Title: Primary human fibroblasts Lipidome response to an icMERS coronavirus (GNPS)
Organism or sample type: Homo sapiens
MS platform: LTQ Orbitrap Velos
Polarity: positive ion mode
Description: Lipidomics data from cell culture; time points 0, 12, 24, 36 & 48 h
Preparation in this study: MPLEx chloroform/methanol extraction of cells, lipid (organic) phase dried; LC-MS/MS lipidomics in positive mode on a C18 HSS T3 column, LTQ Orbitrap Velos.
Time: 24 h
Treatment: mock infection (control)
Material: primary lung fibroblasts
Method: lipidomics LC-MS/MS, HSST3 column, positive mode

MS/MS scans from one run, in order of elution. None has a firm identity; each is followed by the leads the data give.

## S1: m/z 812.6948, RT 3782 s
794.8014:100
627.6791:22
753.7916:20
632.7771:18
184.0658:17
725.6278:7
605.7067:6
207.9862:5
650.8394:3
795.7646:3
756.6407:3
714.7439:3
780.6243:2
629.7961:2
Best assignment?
Assigned ions: 725.6278 C44H85O7+, 627.6791 C45H87+. Ion formula probably C48H94NO8+. Some main peaks are unassigned, so the spectrum may be mixed.

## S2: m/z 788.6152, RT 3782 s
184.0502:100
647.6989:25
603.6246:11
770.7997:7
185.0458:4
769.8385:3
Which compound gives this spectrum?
Ion formula probably C44H87NO8P+. This scan alone may not settle the call.

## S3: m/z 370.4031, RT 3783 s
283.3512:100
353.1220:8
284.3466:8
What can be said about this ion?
Ion formula probably C24H52NO+. Some main peaks are unassigned, so the spectrum may be mixed.

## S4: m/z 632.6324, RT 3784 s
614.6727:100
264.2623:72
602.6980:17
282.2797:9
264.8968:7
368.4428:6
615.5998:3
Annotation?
Composition C42H82NO2+; not identified further. This scan alone may not settle the call. Some main peaks are unassigned, so the spectrum may be mixed.

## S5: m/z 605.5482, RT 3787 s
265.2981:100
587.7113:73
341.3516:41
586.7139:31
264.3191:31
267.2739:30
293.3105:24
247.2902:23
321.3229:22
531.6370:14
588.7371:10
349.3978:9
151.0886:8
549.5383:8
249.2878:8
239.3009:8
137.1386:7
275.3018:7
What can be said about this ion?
Composition C39H73O4+; not identified further. This scan alone may not settle the call.

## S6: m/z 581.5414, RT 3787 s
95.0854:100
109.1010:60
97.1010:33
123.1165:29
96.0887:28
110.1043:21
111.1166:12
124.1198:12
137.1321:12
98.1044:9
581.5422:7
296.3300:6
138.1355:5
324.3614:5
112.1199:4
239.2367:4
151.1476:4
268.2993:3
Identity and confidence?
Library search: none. Formula: undetermined. Low-mass fragments fit 123.1165 C9H15+, 111.1166 C8H15+, 109.1010 C8H13+, 97.1010 C7H13+, 95.0854 C7H11+.

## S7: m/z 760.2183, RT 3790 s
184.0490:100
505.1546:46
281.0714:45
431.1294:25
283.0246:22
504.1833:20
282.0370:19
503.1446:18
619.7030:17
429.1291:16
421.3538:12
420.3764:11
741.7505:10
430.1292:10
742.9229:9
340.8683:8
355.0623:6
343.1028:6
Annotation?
Reads as siloxane background ion. This scan alone may not settle the call.

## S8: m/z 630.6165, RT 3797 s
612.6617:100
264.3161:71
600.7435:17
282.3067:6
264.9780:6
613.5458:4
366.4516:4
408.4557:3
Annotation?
Composition C42H80NO2+; not identified further. This scan alone may not settle the call. Some main peaks are unassigned, so the spectrum may be mixed.

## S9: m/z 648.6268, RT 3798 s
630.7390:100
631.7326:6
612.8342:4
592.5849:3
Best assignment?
Ion formula probably C42H82NO3+. Some main peaks are unassigned, so the spectrum may be mixed.

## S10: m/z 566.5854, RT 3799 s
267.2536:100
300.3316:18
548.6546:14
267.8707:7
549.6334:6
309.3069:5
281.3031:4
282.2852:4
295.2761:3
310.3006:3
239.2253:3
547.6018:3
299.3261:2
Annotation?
C37H76NO2+; most likely C37H75NO2 as [M+H]+. No structure assigned. This scan alone may not settle the call.

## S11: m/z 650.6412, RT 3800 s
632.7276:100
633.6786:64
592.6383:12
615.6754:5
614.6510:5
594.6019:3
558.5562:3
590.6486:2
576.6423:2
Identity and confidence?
Ion formula probably C42H84NO3+. This scan alone may not settle the call. Some main peaks are unassigned, so the spectrum may be mixed.

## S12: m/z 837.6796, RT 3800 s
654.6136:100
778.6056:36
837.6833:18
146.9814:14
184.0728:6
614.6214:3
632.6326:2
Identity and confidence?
Assigned ions: 778.6056 C44H86NNaO6P+, 146.9814 C2H5NaO4P+. Likely the lipid SM 42:1;O2 (C47H95N2O6P, [M+Na]+).

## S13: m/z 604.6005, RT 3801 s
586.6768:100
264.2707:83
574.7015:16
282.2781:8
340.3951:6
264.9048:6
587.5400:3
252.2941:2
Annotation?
Composition C40H78NO2+; not identified further. This scan alone may not settle the call. Some main peaks are unassigned, so the spectrum may be mixed.

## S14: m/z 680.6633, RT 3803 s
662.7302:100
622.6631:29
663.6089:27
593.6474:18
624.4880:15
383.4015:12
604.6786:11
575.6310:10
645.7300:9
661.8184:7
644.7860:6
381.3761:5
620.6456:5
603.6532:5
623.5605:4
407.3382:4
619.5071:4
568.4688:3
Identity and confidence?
Reads as inorganic or metal-containing ion.

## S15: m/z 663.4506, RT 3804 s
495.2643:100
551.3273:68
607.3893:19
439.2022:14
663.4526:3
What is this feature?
Likely Tris(2,4-di-tert-butylphenyl)phosphate, CC(C)(C)c1ccc(OP(=O)(Oc2ccc(C(C)(C)C)cc2C(C)(C)C)Oc2ccc(C(C)(C)C)cc2C(C)(C)C)c(C(C)(C)C)c1 or a close isomer (C42H63O4P, [M+H]+). Class: Organic phosphoric acids and derivatives.
Structure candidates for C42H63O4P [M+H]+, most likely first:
Tris(2,4-di-tert-butylphenyl)phosphate, CC(C)(C)c1ccc(OP(=O)(Oc2ccc(C(C)(C)C)cc2C(C)(C)C)Oc2ccc(C(C)(C)C)cc2C(C)(C)C)c(C(C)(C)C)c1 40%
tris(3,5-ditert-butylphenyl) phosphate, CC(C)(C)c1cc(OP(=O)(Oc2cc(C(C)(C)C)cc(C(C)(C)C)c2)Oc2cc(C(C)(C)C)cc(C(C)(C)C)c2)cc(C(C)(C)C)c1 4%
none of these 56%

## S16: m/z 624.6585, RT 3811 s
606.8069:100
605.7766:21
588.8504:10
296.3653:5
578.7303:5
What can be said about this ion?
Reads as inorganic or metal-containing ion.

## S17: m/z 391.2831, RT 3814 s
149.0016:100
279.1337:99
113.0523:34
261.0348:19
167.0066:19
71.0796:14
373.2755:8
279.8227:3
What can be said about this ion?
Ion formula probably C24H39O4+. This scan alone may not settle the call. Some main peaks are unassigned, so the spectrum may be mixed.

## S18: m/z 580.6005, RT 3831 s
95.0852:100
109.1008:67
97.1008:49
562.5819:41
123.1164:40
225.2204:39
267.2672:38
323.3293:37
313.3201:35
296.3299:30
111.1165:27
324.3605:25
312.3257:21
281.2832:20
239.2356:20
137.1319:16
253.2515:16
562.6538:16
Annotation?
Ion formula probably C38H78NO2+. This scan alone may not settle the call.

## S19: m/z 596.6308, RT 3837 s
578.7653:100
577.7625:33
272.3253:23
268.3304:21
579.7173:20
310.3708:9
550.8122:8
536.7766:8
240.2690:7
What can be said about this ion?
Ion formula probably C39H82NO2+.

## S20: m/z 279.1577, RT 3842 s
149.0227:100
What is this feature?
Tentatively Dibutyl phthalate, CCCCOC(=O)c1ccccc1C(=O)OCCCC or a related isomer (C16H22O4, [M+H]+).
Structure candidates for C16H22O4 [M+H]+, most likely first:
Dibutyl phthalate, CCCCOC(=O)c1ccccc1C(=O)OCCCC 52%
Diisobutyl phthalate, CC(C)COC(=O)c1ccccc1C(=O)OCC(C)C 7%
MEHP, CCCCC(CC)COC(=O)c1ccccc1C(=O)O 5%
none of these 36%

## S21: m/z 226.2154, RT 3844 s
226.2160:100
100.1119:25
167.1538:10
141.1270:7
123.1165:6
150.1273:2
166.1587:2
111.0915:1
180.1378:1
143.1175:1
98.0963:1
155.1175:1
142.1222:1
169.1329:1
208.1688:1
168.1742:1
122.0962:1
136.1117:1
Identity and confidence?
Ion formula probably C14H28NO+. This scan alone may not settle the call.

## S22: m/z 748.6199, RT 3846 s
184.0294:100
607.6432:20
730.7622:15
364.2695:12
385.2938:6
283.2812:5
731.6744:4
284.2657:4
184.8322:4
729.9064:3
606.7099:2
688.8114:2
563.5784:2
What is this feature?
Ion formula probably C42H87NO7P+. This scan alone may not settle the call.

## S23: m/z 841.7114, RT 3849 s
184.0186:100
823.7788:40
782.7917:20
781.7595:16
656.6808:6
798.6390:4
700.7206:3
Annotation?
Composition C49H98N2O6P+; not identified further. This scan alone may not settle the call.

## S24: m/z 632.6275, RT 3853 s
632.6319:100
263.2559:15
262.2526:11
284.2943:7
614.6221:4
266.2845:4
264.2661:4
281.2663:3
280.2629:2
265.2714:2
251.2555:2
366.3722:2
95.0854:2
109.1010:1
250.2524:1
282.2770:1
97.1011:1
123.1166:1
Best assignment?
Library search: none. Formula: undetermined. Low-mass fragments fit 123.1166 C9H15+, 109.1010 C8H13+, 97.1011 C7H13+, 95.0854 C7H11+.

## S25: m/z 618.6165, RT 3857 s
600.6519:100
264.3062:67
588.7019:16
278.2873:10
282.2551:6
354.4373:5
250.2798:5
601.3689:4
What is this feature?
Composition C41H80NO2+; not identified further. This scan alone may not settle the call. Some main peaks are unassigned, so the spectrum may be mixed.
